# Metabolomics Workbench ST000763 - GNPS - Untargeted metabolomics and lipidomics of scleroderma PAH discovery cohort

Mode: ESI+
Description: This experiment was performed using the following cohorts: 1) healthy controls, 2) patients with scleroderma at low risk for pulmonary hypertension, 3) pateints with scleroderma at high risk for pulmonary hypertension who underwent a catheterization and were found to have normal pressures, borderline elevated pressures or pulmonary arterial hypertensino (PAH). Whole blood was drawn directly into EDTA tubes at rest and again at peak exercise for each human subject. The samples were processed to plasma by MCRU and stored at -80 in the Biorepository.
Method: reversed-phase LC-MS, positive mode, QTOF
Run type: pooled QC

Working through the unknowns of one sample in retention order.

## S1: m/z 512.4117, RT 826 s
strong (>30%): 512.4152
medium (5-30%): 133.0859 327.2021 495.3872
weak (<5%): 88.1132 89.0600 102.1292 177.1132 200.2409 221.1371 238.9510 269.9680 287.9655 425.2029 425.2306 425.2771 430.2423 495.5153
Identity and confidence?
Mass differences fit NH3 to 495.3872. Small ions: 89.0600 C4H9O2+, 88.1132 C5H14N+.

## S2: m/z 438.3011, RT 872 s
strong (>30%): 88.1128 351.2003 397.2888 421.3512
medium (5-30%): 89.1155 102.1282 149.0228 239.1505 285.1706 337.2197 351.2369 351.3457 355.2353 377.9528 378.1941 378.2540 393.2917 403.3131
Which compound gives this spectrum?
Small ions: 102.1282 C6H16N+, 88.1128 C5H14N+.

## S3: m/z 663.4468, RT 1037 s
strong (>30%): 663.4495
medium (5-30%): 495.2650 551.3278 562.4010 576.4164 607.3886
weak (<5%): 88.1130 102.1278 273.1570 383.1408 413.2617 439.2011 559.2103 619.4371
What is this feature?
Mass differences fit C4H8 to 607.3886. Small ions: 102.1278 C6H16N+, 88.1130 C5H14N+.

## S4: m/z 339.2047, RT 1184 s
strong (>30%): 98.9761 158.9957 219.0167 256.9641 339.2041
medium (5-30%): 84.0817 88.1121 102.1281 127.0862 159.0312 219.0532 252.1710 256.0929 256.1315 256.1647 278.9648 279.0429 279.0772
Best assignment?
Small ions: 102.1281 C6H16N+, 88.1121 C5H14N+, 84.0817 C5H10N+.
